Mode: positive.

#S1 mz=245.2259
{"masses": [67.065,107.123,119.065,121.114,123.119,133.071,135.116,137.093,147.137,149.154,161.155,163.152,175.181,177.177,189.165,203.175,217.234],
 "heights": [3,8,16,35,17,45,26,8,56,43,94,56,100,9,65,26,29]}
Ion formula probably C18H29+. May be an in-source fragment. Some main peaks are unassigned, so the spectrum may be mixed. It comes off at 8.8 min.

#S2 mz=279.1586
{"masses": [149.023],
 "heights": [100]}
C16H23O4+; most likely C16H22O4 as [M+H]+. No structure assigned. Class: Benzene and substituted derivatives. A better scan would help confirm this. (p = 0.92). It comes off at 8.8 min.
Assigned peaks: 149.023 C8H5O3+
Chance of each structure for C16H22O4 [M+H]+: Dibutyl phthalate, CCCCOC(=O)c1ccccc1C(=O)OCCCC: 30% | Diisobutyl phthalate, CC(C)COC(=O)c1ccccc1C(=O)OCC(C)C: 6% | MEHP, CCCCC(CC)COC(=O)c1ccccc1C(=O)O: 4% | something else: 60%

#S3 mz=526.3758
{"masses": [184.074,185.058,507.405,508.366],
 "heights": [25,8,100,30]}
Ion formula probably C26H55NO7P+. What was isolated is the M+2 isotope of that ion. It comes off at 9.1 min.

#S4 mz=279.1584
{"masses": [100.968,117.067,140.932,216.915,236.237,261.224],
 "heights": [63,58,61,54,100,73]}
The ion is C16H23O4+. A better scan would help confirm this. It comes off at 9.1 min.

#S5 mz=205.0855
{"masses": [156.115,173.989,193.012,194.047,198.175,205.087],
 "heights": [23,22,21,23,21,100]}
Ion formula probably C12H13O3+. It comes off at 9.2 min.

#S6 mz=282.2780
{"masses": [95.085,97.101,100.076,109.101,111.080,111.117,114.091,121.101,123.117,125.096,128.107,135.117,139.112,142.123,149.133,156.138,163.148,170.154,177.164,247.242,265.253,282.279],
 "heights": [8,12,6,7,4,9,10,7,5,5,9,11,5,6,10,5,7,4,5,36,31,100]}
Tentatively the lipid FA 18:1 amide (C18H35NO, [M+H]+). (p = 0.61). It comes off at 9.4 min.
Assigned peaks: 95.085 C7H11+ | 97.101 C7H13+ | 100.076 C5H10NO+ | 109.101 C8H13+ | 111.080 C7H11O+ | 111.117 C8H15+ | 114.091 C6H12NO+ | 121.101 C9H13+ | 123.117 C9H15+ | 125.096 C8H13O+ | 128.107 C7H14NO+ | 135.117 C10H15+ | 139.112 C9H15O+ | 142.123 C8H16NO+ | 149.133 C11H17+ | 156.138 C9H18NO+ | 170.154 C10H20NO+ | 247.242 C18H31+ | 265.253 C18H33O+ | 282.279 C18H36NO+ (precursor)

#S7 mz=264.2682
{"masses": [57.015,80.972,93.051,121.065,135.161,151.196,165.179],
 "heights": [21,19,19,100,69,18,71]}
Ion formula probably C18H34N+. A better scan would help confirm this. It comes off at 9.5 min.

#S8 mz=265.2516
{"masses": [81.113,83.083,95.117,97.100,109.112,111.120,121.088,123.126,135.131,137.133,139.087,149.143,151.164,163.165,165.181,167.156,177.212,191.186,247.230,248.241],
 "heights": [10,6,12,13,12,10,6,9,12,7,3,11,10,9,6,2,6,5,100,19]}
Ion formula probably C18H33O+. A better scan would help confirm this. Some main peaks are unassigned, so the spectrum may be mixed. It comes off at 9.5 min.

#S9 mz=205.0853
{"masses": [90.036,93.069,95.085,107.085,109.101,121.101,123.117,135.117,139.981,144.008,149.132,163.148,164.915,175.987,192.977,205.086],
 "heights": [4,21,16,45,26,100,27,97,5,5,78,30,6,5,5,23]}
The ion is C12H13O3+. It comes off at 9.6 min.

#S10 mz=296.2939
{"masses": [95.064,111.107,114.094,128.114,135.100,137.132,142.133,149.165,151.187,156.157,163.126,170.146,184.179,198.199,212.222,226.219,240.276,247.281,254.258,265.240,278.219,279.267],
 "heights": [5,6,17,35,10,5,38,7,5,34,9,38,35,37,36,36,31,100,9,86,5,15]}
Ion formula probably C19H38NO+. A better scan would help confirm this. Some main peaks are unassigned, so the spectrum may be mixed. It comes off at 9.8 min.

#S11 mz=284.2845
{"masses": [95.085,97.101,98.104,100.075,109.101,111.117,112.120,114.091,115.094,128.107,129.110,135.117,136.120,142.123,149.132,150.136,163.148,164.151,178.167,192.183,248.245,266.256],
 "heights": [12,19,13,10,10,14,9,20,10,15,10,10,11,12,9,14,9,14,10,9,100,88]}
No confident formula. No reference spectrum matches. It comes off at 10.0 min.

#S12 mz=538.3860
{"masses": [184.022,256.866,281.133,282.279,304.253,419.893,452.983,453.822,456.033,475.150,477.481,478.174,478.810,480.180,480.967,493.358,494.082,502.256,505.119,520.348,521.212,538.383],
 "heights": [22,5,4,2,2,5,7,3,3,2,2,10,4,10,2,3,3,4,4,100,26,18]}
The ion is C27H57NO7P+. A better scan would help confirm this. It comes off at 10.0 min.

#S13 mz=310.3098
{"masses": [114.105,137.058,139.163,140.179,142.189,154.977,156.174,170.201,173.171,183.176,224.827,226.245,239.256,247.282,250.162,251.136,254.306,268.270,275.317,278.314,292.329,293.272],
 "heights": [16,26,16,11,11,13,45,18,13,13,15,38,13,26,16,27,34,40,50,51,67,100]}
Ion formula probably C20H40NO+. It comes off at 10.5 min.

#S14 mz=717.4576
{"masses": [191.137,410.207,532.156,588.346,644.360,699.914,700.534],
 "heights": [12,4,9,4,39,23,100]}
Ion formula probably C42H61N4O6+. A better scan would help confirm this. Some main peaks are unassigned, so the spectrum may be mixed. It comes off at 10.6 min.

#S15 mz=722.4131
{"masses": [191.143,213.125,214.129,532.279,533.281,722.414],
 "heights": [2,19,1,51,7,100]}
[M+Na]+ of C42H57N3O6; best candidate, uncertain: Antioxidant TH-1790, Cc1cc(C(C)(C)C)c(O)c(C)c1Cn1c(=O)n(Cc2c(C)cc(C(C)(C)C)c(O)c2C)c(=O)n(Cc2c(C)cc(C(C)(C)C)c(O)c2C)c1=O. Class: Benzene and substituted derivatives. (p = 0.57). It comes off at 10.6 min.
Assigned peaks: 191.143 C13H19O+ | 213.125 C13H18NaO+ | 722.414 C42H57N3NaO6+ (precursor)
Chance of each structure for C42H57N3O6 [M+Na]+: Antioxidant TH-1790, Cc1cc(C(C)(C)C)c(O)c(C)c1Cn1c(=O)n(Cc2c(C)cc(C(C)(C)C)c(O)c2C)c(=O)n(Cc2c(C)cc(C(C)(C)C)c(O)c2C)c1=O: 57% | CCc1cc(Cn2c(=O)n(Cc3cc(CC)c(O)c(C(C)(C)C)c3)c(=O)n(Cc3cc(CC)c(O)c(C(C)(C)C)c3)c2=O)cc(C(C)(C)C)c1O: 4% | CC(C)c1cc(Cn2c(=O)n(Cc3cc(C(C)C)c(O)c(C(C)C)c3)c(=O)n(Cc3cc(C(C)C)c(O)c(C(C)C)c3)c2=O)cc(C(C)C)c1O: 4% | something else: 35%

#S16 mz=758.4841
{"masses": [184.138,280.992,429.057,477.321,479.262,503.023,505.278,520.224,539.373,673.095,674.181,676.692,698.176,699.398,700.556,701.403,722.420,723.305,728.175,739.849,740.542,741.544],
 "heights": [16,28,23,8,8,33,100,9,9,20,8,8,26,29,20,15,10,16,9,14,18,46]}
Ion formula probably C44H64N5O6+. This ion alone may not settle the call. Some main peaks are unassigned, so the spectrum may be mixed. It comes off at 10.6 min.

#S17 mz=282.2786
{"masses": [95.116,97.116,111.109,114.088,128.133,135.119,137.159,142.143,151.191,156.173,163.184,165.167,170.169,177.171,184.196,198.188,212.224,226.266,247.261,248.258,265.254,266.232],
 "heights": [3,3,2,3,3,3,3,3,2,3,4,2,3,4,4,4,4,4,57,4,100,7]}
Ion formula probably C18H36NO+. It comes off at 10.8 min.

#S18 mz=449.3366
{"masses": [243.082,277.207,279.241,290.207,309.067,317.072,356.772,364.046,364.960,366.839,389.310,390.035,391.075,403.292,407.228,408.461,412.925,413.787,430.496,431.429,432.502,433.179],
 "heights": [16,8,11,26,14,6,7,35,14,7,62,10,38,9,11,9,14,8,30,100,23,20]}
Ion formula probably C26H45N2O4+. A better scan would help confirm this. Some main peaks are unassigned, so the spectrum may be mixed. It comes off at 10.9 min.

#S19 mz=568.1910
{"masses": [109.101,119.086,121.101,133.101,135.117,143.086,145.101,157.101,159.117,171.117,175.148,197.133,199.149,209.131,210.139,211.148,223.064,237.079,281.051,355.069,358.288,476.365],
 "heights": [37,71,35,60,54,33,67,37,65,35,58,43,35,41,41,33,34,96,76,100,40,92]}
Fragments with one fitting formula: 171.117 C13H15+, 159.117 C12H15+, 157.101 C12H13+, 145.101 C11H13+, 135.117 C10H15+, 133.101 C10H13+, 121.101 C9H13+, 119.086 C9H11+, 109.101 C8H13+. No confident formula. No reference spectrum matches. It comes off at 11.1 min.

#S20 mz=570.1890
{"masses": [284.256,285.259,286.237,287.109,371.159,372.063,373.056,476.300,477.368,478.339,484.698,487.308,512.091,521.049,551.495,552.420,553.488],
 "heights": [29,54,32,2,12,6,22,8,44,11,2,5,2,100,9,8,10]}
Ion formula probably C28H32N3O8S+. A better scan would help confirm this. Some main peaks are unassigned, so the spectrum may be mixed. It comes off at 11.1 min.

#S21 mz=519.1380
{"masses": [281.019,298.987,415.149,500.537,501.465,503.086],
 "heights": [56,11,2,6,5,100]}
Reads as siloxane background ion. A better scan would help confirm this. (p = 0.93). It comes off at 11.1 min.

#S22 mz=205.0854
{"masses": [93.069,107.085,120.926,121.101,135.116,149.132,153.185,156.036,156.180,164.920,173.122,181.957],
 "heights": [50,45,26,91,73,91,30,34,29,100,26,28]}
The ion is C12H13O3+. A better scan would help confirm this. It comes off at 11.4 min.

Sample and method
Sample origin: Homo sapiens
Method: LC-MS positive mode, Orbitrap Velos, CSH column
Material: plasma
Extract: modified Folch chloroform/methanol
Title: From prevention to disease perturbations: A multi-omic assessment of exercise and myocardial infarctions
